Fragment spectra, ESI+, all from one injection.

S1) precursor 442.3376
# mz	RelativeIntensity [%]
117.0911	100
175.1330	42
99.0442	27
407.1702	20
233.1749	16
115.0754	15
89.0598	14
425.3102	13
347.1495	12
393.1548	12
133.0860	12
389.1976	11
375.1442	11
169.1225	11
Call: Likely PPG (7), CC(O)COC(C)COC(C)COC(C)COC(C)COC(C)COC(C)CO or a close isomer (C21H44O8, [M+NH4]+). Class: Organooxygen compounds. Estimated probability 0.76. Elutes at 7.0 min.
Ranked candidates for C21H44O8 [M+NH4]+: 10% PPG (7), CC(O)COC(C)COC(C)COC(C)COC(C)COC(C)COC(C)CO; 90% none of these
Peak assignments: 425.3102 C21H45O8+; 233.1749 C12H25O4+; 175.1330 C9H19O3+; 169.1225 C10H17O2+; 133.0860 C6H13O3+; 117.0911 C6H13O2+; 115.0754 C6H11O2+; 99.0442 C5H7O2+; 89.0598 C4H9O2+

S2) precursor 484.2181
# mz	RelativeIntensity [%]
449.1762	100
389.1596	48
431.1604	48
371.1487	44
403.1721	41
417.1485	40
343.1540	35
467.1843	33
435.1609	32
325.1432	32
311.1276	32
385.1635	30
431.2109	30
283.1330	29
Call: Ion C23H34NO10+, likely [M+NH4]+ of C23H30O10; structure open. Estimated probability 0.94. Elutes at 6.5 min.
Peak assignments: 389.1596 C21H25O7+; 371.1487 C21H23O6+; 343.1540 C20H23O5+; 325.1432 C20H21O4+

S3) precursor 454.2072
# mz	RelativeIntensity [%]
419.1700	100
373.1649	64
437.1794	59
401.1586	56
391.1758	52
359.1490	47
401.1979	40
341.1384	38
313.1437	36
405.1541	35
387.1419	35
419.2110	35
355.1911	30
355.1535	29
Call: Ion C22H32NO9+, likely [M+NH4]+ of C22H28O9; structure open. Class: Prenol lipids. Estimated probability 0.89. Elutes at 6.4 min.
Peak assignments: 419.1700 C22H27O8+; 405.1541 C21H25O8+; 401.1586 C22H25O7+; 391.1758 C21H27O7+; 373.1649 C21H25O6+; 359.1490 C20H23O6+; 355.1535 C21H23O5+; 341.1384 C20H21O5+; 313.1437 C19H21O4+

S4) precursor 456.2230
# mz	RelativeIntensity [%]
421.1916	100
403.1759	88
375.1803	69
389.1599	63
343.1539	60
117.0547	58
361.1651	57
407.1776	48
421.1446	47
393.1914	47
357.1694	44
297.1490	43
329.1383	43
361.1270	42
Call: Ion C22H34NO9+, likely [M+NH4]+ of C22H30O9; structure open. Estimated probability 0.97. Elutes at 6.4 min.
Peak assignments: 403.1759 C22H27O7+; 393.1914 C21H29O7+; 389.1599 C21H25O7+; 375.1803 C21H27O6+; 361.1651 C20H25O6+; 357.1694 C21H25O5+; 343.1539 C20H23O5+; 329.1383 C19H21O5+; 297.1490 C19H21O3+; 117.0547 C5H9O3+

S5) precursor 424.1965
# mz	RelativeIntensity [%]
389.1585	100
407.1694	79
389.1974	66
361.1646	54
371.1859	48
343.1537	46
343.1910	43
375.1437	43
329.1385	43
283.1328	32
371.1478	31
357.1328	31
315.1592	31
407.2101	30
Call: Ion C21H30NO8+, likely [M+NH4]+ of C21H26O8; structure open. Estimated probability 0.94. Elutes at 6.8 min.
Peak assignments: 407.1694 C21H27O8+; 375.1437 C20H23O7+; 361.1646 C20H25O6+; 357.1328 C20H21O6+; 343.1537 C20H23O5+; 329.1385 C19H21O5+; 315.1592 C19H23O4+; 283.1328 C18H19O3+

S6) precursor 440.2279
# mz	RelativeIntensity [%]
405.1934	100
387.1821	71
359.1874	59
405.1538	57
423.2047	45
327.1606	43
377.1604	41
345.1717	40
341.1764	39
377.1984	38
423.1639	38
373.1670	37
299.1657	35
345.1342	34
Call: Ion C22H34NO8+, likely [M+NH4]+ of C22H30O8; structure open. Elutes at 6.6 min.

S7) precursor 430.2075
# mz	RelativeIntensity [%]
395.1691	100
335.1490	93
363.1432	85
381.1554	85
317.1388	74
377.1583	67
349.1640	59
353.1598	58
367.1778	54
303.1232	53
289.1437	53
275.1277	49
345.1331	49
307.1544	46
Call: Ion C20H32NO9+, likely [M+NH4]+ of C20H28O9; structure open. Estimated probability 0.95. Elutes at 6.7 min.
Peak assignments: 381.1554 C19H25O8+; 363.1432 C19H23O7+; 353.1598 C18H25O7+; 349.1640 C19H25O6+; 345.1331 C19H21O6+; 335.1490 C18H23O6+; 317.1388 C18H21O5+; 307.1544 C17H23O5+; 303.1232 C17H19O5+; 289.1437 C17H21O4+

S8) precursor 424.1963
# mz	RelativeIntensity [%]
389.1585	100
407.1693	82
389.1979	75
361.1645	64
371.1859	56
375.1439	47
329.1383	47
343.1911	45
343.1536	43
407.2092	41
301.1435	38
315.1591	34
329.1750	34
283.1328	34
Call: Ion C21H30NO8+, likely [M+NH4]+ of C21H26O8; structure open. Estimated probability 0.94. Elutes at 7.0 min.
Peak assignments: 407.1693 C21H27O8+; 375.1439 C20H23O7+; 361.1645 C20H25O6+; 343.1536 C20H23O5+; 329.1750 C20H25O4+; 329.1383 C19H21O5+; 315.1591 C19H23O4+; 301.1435 C18H21O4+; 283.1328 C18H19O3+

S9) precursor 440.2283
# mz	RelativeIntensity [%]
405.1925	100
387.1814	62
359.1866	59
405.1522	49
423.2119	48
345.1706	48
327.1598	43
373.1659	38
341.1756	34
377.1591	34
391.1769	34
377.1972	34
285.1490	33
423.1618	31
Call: Ion C22H34NO8+, likely [M+NH4]+ of C22H30O8; structure open. Estimated probability 0.98. Elutes at 6.9 min.
Peak assignments: 387.1814 C22H27O6+; 377.1972 C21H29O6+; 377.1591 C20H25O7+; 373.1659 C21H25O6+; 359.1866 C21H27O5+; 345.1706 C20H25O5+; 341.1756 C21H25O4+; 327.1598 C20H23O4+

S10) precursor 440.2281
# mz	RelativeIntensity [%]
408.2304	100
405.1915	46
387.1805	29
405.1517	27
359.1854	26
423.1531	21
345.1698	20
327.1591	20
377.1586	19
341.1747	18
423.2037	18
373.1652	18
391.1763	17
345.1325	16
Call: Ion C22H34NO8+, likely [M+NH4]+ of C22H30O8; structure open. Estimated probability 0.95. Elutes at 6.8 min.
Peak assignments: 405.1915 C22H29O7+; 391.1763 C21H27O7+; 387.1805 C22H27O6+; 373.1652 C21H25O6+; 359.1854 C21H27O5+; 345.1698 C20H25O5+; 345.1325 C19H21O6+; 341.1747 C21H25O4+; 327.1591 C20H23O4+

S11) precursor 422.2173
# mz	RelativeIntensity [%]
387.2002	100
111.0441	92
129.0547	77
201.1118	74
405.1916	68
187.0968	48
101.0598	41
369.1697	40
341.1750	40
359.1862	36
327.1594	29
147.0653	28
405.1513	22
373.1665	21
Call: Ion C22H32NO7+, likely [M+NH4]+ of C22H28O7; structure open. Estimated probability 0.95. Elutes at 7.0 min.
Peak assignments: 405.1916 C22H29O7+; 369.1697 C22H25O5+; 359.1862 C21H27O5+; 341.1750 C21H25O4+; 327.1594 C20H23O4+; 201.1118 C10H17O4+; 187.0968 C9H15O4+; 147.0653 C6H11O4+; 129.0547 C6H9O3+; 111.0441 C6H7O2+; 101.0598 C5H9O2+

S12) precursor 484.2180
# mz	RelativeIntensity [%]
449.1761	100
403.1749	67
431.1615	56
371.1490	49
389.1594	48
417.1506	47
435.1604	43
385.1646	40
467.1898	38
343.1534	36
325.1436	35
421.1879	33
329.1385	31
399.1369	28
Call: Composition C23H34NO10+; not identified further. Estimated probability 1.00. Elutes at 6.4 min.
Peak assignments: 403.1749 C22H27O7+; 389.1594 C21H25O7+; 385.1646 C22H25O6+; 371.1490 C21H23O6+; 343.1534 C20H23O5+; 325.1436 C20H21O4+

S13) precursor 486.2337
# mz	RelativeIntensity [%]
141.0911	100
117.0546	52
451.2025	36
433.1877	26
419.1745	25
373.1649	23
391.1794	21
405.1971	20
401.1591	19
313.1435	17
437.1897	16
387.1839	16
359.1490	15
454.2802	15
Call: Ion C23H36NO10+, likely [M+NH4]+ of C23H32O10; structure open. Estimated probability 0.84. Elutes at 6.5 min.
Peak assignments: 401.1591 C22H25O7+; 373.1649 C21H25O6+; 359.1490 C20H23O6+; 141.0911 C8H13O2+; 117.0546 C5H9O3+

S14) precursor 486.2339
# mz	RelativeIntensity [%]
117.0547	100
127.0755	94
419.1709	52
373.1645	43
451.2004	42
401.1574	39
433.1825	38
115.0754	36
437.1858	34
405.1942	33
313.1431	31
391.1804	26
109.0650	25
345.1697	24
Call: Tentative composition C23H36NO10+. Estimated probability 0.81. Elutes at 6.8 min.
Peak assignments: 419.1709 C22H27O8+; 373.1645 C21H25O6+; 345.1697 C20H25O5+; 127.0755 C7H11O2+; 117.0547 C5H9O3+; 115.0754 C6H11O2+; 109.0650 C7H9O+

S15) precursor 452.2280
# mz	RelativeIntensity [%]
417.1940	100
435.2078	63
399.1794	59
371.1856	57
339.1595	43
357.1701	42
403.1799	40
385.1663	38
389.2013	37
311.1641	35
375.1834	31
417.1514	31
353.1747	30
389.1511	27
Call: Ion C23H34NO8+, likely [M+NH4]+ of C23H30O8; structure open. Estimated probability 0.96. Elutes at 6.9 min.
Peak assignments: 399.1794 C23H27O6+; 371.1856 C22H27O5+; 357.1701 C21H25O5+; 353.1747 C22H25O4+; 339.1595 C21H23O4+; 311.1641 C20H23O3+

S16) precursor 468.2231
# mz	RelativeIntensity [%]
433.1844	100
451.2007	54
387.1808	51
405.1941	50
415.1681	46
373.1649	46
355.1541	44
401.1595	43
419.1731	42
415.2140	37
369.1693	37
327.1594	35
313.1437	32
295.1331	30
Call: Ion C23H34NO9+, likely [M+NH4]+ of C23H30O9; structure open. Estimated probability 0.95. Elutes at 6.7 min.
Peak assignments: 401.1595 C22H25O7+; 387.1808 C22H27O6+; 373.1649 C21H25O6+; 369.1693 C22H25O5+; 355.1541 C21H23O5+; 327.1594 C20H23O4+

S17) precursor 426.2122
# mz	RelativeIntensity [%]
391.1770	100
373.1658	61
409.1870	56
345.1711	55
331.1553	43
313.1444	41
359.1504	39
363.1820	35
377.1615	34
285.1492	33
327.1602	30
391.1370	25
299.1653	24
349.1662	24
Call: Ion C21H32NO8+, likely [M+NH4]+ of C21H28O8; structure open. Estimated probability 0.96. Elutes at 6.4 min.
Peak assignments: 409.1870 C21H29O8+; 373.1658 C21H25O6+; 331.1553 C19H23O5+; 327.1602 C20H23O4+; 313.1444 C19H21O4+; 299.1653 C19H23O3+; 285.1492 C18H21O3+

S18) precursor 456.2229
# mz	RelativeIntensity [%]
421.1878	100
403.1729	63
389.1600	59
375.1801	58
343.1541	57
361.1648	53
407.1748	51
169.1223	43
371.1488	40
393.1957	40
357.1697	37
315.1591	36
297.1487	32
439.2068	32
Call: Ion C22H34NO9+, likely [M+NH4]+ of C22H30O9; structure open. Estimated probability 0.95. Elutes at 6.7 min.
Peak assignments: 389.1600 C21H25O7+; 375.1801 C21H27O6+; 371.1488 C21H23O6+; 361.1648 C20H25O6+; 357.1697 C21H25O5+; 343.1541 C20H23O5+; 315.1591 C19H23O4+; 297.1487 C19H21O3+; 169.1223 C10H17O2+

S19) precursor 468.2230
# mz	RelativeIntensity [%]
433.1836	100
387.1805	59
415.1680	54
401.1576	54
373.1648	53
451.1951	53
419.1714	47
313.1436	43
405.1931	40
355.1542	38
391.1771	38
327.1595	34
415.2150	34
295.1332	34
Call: Ion C23H34NO9+, likely [M+NH4]+ of C23H30O9; structure open. Estimated probability 0.96. Elutes at 6.8 min.
Peak assignments: 419.1714 C22H27O8+; 387.1805 C22H27O6+; 373.1648 C21H25O6+; 355.1542 C21H23O5+; 327.1595 C20H23O4+

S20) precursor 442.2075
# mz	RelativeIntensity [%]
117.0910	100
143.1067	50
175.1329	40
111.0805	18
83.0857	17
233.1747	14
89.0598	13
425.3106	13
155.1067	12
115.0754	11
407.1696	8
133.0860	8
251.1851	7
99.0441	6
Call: Ion C21H32NO9+, likely [M+NH4]+ of C21H28O9; structure open. This scan alone may not settle the call. Estimated probability 0.91. Elutes at 6.9 min.
Peak assignments: 407.1696 C21H27O8+; 251.1851 C12H27O5+; 233.1747 C12H25O4+; 175.1329 C9H19O3+; 155.1067 C9H15O2+; 143.1067 C8H15O2+; 133.0860 C6H13O3+; 117.0910 C6H13O2+; 115.0754 C6H11O2+; 111.0805 C7H11O+; 99.0441 C5H7O2+; 89.0598 C4H9O2+; 83.0857 C6H11+

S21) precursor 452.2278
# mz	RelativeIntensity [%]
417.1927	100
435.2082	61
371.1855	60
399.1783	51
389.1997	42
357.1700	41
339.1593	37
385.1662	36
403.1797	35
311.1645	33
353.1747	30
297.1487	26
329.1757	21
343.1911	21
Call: Ion C23H34NO8+, likely [M+NH4]+ of C23H30O8; structure open. Estimated probability 0.96. Elutes at 7.0 min.
Peak assignments: 371.1855 C22H27O5+; 357.1700 C21H25O5+; 353.1747 C22H25O4+; 343.1911 C21H27O4+; 339.1593 C21H23O4+; 329.1757 C20H25O4+; 311.1645 C20H23O3+

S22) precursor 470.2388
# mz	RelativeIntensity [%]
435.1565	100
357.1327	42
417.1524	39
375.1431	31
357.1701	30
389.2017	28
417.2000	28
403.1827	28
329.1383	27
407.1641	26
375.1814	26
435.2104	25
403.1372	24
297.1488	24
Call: Composition C23H36NO9+; not identified further. Elutes at 6.8 min.

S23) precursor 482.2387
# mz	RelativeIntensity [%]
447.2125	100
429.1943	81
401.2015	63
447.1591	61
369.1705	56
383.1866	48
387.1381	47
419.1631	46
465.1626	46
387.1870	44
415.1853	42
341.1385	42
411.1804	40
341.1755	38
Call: Composition C24H36NO9+; not identified further. Elutes at 6.4 min.

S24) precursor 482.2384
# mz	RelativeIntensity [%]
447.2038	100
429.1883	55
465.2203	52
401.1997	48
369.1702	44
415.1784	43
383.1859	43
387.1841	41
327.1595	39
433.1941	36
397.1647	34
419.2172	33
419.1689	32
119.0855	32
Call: Ion C24H36NO9+, likely [M+NH4]+ of C24H32O9; structure open. Estimated probability 0.93. Elutes at 7.0 min.
Peak assignments: 397.1647 C23H25O6+; 383.1859 C23H27O5+; 369.1702 C22H25O5+; 119.0855 C9H11+

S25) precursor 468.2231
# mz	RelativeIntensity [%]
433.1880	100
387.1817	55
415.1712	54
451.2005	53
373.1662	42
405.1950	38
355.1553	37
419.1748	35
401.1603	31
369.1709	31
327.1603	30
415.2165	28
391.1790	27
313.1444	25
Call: Ion C23H34NO9+, likely [M+NH4]+ of C23H30O9; structure open. Elutes at 6.4 min.

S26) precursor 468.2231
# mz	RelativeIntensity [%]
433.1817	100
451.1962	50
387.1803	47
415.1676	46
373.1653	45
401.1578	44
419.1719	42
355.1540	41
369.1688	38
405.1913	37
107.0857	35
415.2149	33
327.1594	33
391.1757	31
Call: Ion C23H34NO9+, likely [M+NH4]+ of C23H30O9; structure open. Estimated probability 0.97. Elutes at 6.9 min.
Peak assignments: 451.1962 C23H31O9+; 405.1913 C22H29O7+; 391.1757 C21H27O7+; 387.1803 C22H27O6+; 373.1653 C21H25O6+; 369.1688 C22H25O5+; 355.1540 C21H23O5+; 327.1594 C20H23O4+; 107.0857 C8H11+

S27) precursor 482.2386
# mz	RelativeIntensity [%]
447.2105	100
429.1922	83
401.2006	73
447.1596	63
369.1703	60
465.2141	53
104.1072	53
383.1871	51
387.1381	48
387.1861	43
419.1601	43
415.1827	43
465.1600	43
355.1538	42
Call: Composition C24H36NO9+; not identified further. Elutes at 6.6 min.

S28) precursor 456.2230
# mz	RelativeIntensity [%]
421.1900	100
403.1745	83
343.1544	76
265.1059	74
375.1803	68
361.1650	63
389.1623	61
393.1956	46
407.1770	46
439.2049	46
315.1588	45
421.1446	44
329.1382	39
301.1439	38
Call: Ion C22H34NO9+, likely [M+NH4]+ of C22H30O9; structure open. This scan alone may not settle the call. Estimated probability 0.93. Elutes at 6.6 min.
Peak assignments: 403.1745 C22H27O7+; 375.1803 C21H27O6+; 361.1650 C20H25O6+; 343.1544 C20H23O5+; 329.1382 C19H21O5+; 315.1588 C19H23O4+

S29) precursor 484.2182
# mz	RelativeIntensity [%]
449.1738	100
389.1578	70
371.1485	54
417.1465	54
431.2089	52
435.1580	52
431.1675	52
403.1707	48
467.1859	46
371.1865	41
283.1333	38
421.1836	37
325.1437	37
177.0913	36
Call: Composition C23H34NO10+; not identified further. This scan alone may not settle the call. Elutes at 6.7 min.

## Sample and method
Source given for the study: Ocean Environmental Samples
MS platform: Q Exactive
Study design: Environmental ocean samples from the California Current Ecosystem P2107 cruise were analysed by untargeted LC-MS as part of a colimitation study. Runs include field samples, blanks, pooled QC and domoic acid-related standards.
This injection: method: Q Exactive
Dataset: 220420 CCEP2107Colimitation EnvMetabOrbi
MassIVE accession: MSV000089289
